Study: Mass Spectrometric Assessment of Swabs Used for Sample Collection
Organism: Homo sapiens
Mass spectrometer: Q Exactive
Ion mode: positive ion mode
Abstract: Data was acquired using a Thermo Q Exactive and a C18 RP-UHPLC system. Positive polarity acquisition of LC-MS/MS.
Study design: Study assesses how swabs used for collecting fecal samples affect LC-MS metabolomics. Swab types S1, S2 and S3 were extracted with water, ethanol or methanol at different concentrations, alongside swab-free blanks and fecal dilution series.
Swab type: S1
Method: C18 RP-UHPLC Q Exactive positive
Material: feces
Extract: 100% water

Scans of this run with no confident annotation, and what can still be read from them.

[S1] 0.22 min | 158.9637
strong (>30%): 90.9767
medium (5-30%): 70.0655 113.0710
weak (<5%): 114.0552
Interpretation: Not annotated.

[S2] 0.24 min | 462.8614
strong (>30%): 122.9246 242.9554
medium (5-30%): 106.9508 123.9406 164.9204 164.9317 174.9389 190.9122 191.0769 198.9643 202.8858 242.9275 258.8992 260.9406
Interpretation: Likely inorganic or metal-containing ion. Estimated probability 0.80.

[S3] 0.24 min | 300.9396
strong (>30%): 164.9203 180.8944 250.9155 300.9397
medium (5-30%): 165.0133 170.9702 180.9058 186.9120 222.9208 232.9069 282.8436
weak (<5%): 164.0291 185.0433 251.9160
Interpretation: Likely inorganic or metal-containing ion. Estimated probability 0.80.

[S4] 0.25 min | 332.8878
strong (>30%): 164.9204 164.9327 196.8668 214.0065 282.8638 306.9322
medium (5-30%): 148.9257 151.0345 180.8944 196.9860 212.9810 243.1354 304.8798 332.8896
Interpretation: Likely inorganic or metal-containing ion. Estimated probability 0.80.

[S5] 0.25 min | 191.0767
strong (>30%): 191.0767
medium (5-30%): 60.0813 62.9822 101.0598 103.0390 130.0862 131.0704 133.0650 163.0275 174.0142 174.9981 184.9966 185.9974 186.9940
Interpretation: No confident match or formula.

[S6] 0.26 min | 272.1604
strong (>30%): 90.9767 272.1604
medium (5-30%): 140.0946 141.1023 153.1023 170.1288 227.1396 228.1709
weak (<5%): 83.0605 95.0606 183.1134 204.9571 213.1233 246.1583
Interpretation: Precursor loses CO2 to 228.1709, CH3NO to 227.1396. Ion formula probably C12H22N3O4+. Likely class: Carboxylic acids and derivatives. A better scan would help confirm this. Estimated probability 0.89.

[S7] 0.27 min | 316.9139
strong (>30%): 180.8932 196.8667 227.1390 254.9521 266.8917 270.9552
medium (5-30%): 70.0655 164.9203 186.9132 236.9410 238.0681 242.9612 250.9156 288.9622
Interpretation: Likely inorganic or metal-containing ion. Estimated probability 0.65.

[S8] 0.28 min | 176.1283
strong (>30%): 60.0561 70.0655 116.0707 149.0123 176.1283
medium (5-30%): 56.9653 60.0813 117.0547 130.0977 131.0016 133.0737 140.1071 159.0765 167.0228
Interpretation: Precursor loses 2 H2O to 140.1071, C3H9N to 117.0547. Assigned ions: 140.1071 C8H14NO+, 117.0547 C5H9O3+, 116.0707 C5H10NO2+, 70.0655 C4H8N+, 60.0813 C3H10N+. C8H18NO3+; most likely C8H17NO3 as [M+H]+. No structure assigned. Estimated probability 0.96.
